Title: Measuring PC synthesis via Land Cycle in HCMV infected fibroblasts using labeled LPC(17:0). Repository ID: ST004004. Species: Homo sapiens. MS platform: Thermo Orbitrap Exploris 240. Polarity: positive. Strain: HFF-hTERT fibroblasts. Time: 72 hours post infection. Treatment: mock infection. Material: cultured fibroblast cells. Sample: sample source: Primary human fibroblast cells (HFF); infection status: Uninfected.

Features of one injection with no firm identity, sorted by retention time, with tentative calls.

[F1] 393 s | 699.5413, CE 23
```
640.4669:100% = C34H68NNaO6P+ (loss of C3H9N)
699.5408:75% = C37H77N2NaO6P+ precursor
516.4745:17% = C32H63NNaO2+
86.0964:6% = C5H12N+
641.4143:6%
146.9814:4% = C2H5NaO4P+
184.0727:2%
517.4224:2%
641.4732:2%
221.0829:1%
```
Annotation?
Ion C37H77N2NaO6P+, likely [M+Na]+ of C37H77N2O6P; structure open.

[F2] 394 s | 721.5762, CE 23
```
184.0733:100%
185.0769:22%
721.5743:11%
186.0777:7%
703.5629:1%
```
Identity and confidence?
Probably SM 34:1;O3, C39H79N2O7P, as [M+H]+. The selected precursor is its M+2 isotope peak.

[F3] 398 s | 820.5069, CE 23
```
752.5190:100%
693.4453:29% = C37H67NaO8P+
820.5147:11% = C43H76NNaO10P+ precursor
569.4533:8%
184.0734:5%
753.5214:3%
86.0963:2%
146.9817:2%
547.4718:1%
694.4462:1%
538.1852:1%
463.2196:1%
```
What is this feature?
Best ion formula, uncertain: C43H76NNaO10P+. Another ion of the same compound would help confirm this.

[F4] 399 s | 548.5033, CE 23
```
237.2212:100% = C16H29O+
238.2248:98%
121.1010:68% = C9H13+
135.1167:59% = C10H15+
95.0855:55% = C7H11+
81.0700:44% = C6H9+
83.0856:40% = C6H11+
69.0698:37% = C5H9+
97.1012:36% = C7H13+
123.1165:35% = C9H15+
219.2109:35% = C16H27+
111.1169:32% = C8H15+
109.1011:32% = C8H13+
220.2139:25%
67.0543:23% = C5H7+
122.1042:18%
149.1319:17% = C11H17+
209.1904:16% = C14H25O+
```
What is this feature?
[M+NH4]+ of C35H62O3; a weak lead is Irganox 1076, CCCCCCCCCCCCCCCCCCOC(=O)CCc1cc(C(C)(C)C)c(O)c(C(C)(C)C)c1 or something close to it. The call may need more than this one scan.
Structure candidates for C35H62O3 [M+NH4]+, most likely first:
- Irganox 1076, CCCCCCCCCCCCCCCCCCOC(=O)CCc1cc(C(C)(C)C)c(O)c(C(C)(C)C)c1 (53%)
- something else (47%)

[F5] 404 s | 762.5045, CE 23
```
621.4870:100% = C41H65O4+
577.5184:30% = C37H69O4+
184.0733:7% = C5H15NO4P+
622.4907:4%
311.2579:2%
578.5220:1%
237.2209:1%
385.2736:1%
```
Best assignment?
Best ion formula, uncertain: C43H73NO8P+. Class: Glycerophospholipids.

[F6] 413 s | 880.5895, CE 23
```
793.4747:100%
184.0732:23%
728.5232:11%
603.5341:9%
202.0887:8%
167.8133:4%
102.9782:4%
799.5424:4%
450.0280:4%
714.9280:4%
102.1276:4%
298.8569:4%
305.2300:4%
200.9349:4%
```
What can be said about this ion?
Best ion formula, uncertain: C45H87NO13P+. A better scan would help confirm this.

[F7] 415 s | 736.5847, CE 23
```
184.0732:100% = C5H15NO4P+
736.5823:27% = C40H83NO8P+ precursor
595.4692:5% = C32H68O7P+
693.4464:5%
164.0083:4%
551.5020:3%
185.0769:3%
573.4881:1%
186.0774:1%
```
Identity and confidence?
A weak lead: PC O-32:0;O, C40H82NO8P, [M+H]+.

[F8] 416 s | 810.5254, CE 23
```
207.9981:100% = C3H8NNaO6P+
625.5169:39%
810.5212:37% = C42H78NNaO10P+ precursor
184.0733:34%
603.5341:24% = C39H71O4+
723.4922:11% = C39H73NaO8P+ (loss of C3H5NO2)
669.4874:5%
767.4612:5%
725.5565:4%
120.9660:3%
752.5192:3%
186.0778:2%
185.0765:2%
604.5366:2%
742.5367:1%
626.5207:1%
339.2891:1%
528.2694:1%
```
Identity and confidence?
Probably PS 36:2, C42H78NO10P, as [M+Na]+. Another ion of the same compound would help confirm this.

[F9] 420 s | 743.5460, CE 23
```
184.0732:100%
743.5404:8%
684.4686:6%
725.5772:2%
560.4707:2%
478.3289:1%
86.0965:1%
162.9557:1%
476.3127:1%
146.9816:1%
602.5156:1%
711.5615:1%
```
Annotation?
Reads as multiply charged ion. Another ion of the same compound would help confirm this. The spectrum may be mixed.

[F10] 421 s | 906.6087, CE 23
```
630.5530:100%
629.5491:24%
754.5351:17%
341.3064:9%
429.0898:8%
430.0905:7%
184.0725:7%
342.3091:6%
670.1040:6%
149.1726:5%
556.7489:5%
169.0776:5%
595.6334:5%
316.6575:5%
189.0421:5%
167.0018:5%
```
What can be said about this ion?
Best ion formula, uncertain: C47H89NO13P+. Another ion of the same compound would help confirm this.

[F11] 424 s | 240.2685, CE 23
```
240.2683:100% = C16H34N+ precursor
97.1012:1% = C7H13+
83.0855:1% = C6H11+
```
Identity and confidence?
The ion is C16H34N+.

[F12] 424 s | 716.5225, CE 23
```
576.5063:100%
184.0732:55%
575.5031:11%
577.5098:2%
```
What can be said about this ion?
The ion is C39H75NO8P+.

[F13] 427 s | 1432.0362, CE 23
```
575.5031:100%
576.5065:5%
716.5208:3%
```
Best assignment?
The ion is C78H149N2O16P2+. Another ion of the same compound would help confirm this. Much of the strong signal is not assigned to this ion.

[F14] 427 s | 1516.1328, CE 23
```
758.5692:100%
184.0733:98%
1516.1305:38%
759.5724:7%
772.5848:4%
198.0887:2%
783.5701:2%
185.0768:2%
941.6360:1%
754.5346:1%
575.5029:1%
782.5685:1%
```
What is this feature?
The ion is C84H161N2O16P2+. Another ion of the same compound would help confirm this.

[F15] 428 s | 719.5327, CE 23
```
184.0731:100% = C5H15NO4P+
578.5128:12% = C36H68NO4+
576.5060:3%
577.5098:3%
719.5411:3% = C38H76N2O8P+ precursor
185.0769:2%
```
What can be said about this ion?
Best ion formula, uncertain: C38H76N2O8P+.

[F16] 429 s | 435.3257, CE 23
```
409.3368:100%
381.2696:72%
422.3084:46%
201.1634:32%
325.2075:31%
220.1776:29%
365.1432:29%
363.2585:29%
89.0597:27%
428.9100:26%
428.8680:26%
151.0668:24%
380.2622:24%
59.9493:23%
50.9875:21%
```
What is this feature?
Best ion formula, uncertain: C30H43O2+. A better scan would help confirm this. Much of the strong signal is not assigned to this ion.

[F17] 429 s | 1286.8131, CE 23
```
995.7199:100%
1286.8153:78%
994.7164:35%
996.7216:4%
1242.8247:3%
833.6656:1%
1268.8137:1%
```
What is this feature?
[M+Na]+ of C65H118N2O21; a weak lead is CCCCCCC=CCCCCCCCCCC(=O)NC(COC1OC(CO)C(OC2OC(CO)C(O)C(OC3(C(=O)O)CC(O)C(NC(C)=O)C(C(O)C(O)CO)O3)C2O)C(O)C1O)C(O)C=CCCCCCCCCCCCCCCCCCCC or something close to it. Class: Sphingolipids. The selected precursor is its M+1 isotope peak.

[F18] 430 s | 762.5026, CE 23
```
577.5189:100% = C37H69O4+
184.0733:100%
762.5027:39% = C41H74NNaO8P+ precursor
621.4851:37% = C39H66NaO4+
185.0771:36%
186.0776:33%
719.4624:28% = C39H69NaO8P+ (loss of C2H5N)
164.0083:15% = C2H8NNaO4P+
187.0813:6%
578.5233:3%
599.5020:3%
120.9660:3%
639.4964:2%
86.0965:1%
720.4673:1%
```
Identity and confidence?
Best ion formula, uncertain: C41H74NNaO8P+. Class: Glycerophospholipids. The spectrum may be mixed.

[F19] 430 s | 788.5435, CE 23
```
649.5183:100%
605.5494:76% = C39H73O4+
650.5214:5%
606.5526:3%
184.0733:3%
339.2891:3%
265.2525:2%
352.2846:1%
604.5396:1%
354.2775:1%
95.0854:1%
```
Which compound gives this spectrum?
Ion C42H79NO10P+, likely [M+H]+ of C42H78NO10P; structure open. Class: Glycerophospholipids.

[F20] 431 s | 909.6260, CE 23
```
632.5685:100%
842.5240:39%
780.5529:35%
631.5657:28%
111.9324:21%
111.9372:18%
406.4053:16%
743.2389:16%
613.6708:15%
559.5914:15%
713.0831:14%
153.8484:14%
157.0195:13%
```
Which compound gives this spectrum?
Best ion formula, uncertain: C47H91NO13P+. The selected precursor is its M+1 isotope peak.

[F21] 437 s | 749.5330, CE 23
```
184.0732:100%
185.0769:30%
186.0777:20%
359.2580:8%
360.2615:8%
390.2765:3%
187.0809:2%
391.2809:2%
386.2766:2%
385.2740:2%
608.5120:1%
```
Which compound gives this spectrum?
The ion is C43H75NO7P+. Class: Glycerophospholipids. The selected precursor is its M+1 isotope peak. The spectrum may be mixed.

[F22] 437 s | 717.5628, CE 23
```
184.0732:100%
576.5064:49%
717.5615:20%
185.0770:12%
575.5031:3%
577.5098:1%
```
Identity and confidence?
Probably PC O-32:2, C40H78NO7P, as [M+H]+. The selected precursor is its M+1 isotope peak. The spectrum may be mixed.

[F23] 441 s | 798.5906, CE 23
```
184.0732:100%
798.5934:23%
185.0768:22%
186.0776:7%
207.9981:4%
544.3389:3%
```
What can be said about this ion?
Best ion formula, uncertain: C45H83NO8P+.

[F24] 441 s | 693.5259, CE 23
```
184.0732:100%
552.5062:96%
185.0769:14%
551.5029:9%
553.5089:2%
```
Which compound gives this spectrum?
The ion is C37H75NO8P+. The selected precursor is its M+1 isotope peak.

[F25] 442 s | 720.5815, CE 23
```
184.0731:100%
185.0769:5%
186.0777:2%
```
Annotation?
Probably PC O-32:1, C40H80NO7P, as [M+H]+. The selected precursor is its M+2 isotope peak. The spectrum may be mixed.
